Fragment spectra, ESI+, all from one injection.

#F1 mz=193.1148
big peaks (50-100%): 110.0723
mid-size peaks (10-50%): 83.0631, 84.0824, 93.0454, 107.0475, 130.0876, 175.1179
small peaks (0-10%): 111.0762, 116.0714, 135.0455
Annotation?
Unknown. Retention time: 0.2 min.

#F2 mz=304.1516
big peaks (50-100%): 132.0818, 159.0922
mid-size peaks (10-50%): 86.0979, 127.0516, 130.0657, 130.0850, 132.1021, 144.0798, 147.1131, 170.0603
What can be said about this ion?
Low-mass fragments fit 147.1131 C6H15N2O2+, 132.0818 C9H10N+. Candidate ion formulas, none certain: C12H22N3O6+ (score 0.10, explains 74%). Retention time: 0.8 min.

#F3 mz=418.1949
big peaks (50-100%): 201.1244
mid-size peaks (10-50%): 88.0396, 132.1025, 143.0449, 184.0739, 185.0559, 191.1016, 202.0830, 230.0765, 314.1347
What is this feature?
Low-mass fragments fit 143.0449 C5H7N2O3+, 88.0396 C3H6NO2+. Retention time: 1.1 min.

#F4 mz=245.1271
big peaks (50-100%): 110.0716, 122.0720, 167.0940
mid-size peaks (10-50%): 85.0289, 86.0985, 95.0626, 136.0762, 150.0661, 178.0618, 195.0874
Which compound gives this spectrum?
Low-mass fragments fit 110.0716 C5H8N3+, 85.0289 C4H5O2+. Retention time: 1.9 min.

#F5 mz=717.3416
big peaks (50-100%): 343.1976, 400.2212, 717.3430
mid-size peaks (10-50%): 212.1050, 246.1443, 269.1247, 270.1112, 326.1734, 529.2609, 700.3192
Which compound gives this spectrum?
Mass differences fit NH3 to 700.3192. Retention time: 2.7 min.

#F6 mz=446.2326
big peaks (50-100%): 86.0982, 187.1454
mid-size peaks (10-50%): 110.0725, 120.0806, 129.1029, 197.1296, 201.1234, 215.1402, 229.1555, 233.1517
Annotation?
Low-mass fragments fit 129.1029 C6H13N2O+. Retention time: 2.7 min.

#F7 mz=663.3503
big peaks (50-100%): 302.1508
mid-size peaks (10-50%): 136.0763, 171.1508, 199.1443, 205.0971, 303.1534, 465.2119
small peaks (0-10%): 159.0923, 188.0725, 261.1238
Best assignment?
Assigned ions: 302.1508 C16H20N3O3+, 136.0763 C8H10NO+. [M+H]+ of C35H46N6O7; probably Tynorphin, CC(C)C(N)C(=O)NC(C(=O)NC(Cc1ccc(O)cc1)C(=O)N1CCCC1C(=O)NC(Cc1c[nH]c2ccccc12)C(=O)O)C(C)C or a near isomer. Retention time: 3.7 min.
Ranked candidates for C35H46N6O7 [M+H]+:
- Tynorphin, CC(C)C(N)C(=O)NC(C(=O)NC(Cc1ccc(O)cc1)C(=O)N1CCCC1C(=O)NC(Cc1c[nH]c2ccccc12)C(=O)O)C(C)C 74%
- not listed 26%

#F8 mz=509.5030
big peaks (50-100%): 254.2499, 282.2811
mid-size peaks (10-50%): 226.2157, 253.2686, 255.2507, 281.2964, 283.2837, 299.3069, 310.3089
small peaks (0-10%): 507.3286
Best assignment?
Candidate ion formulas, none certain: C32H65N2O2+ (score 0.14, explains 45%). Retention time: 10.6 min.

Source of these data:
Organism: Mus musculus
Instrument: impact
Method: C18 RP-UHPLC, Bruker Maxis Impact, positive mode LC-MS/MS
Keywords: GNPS, Metabolomics, mus musculus
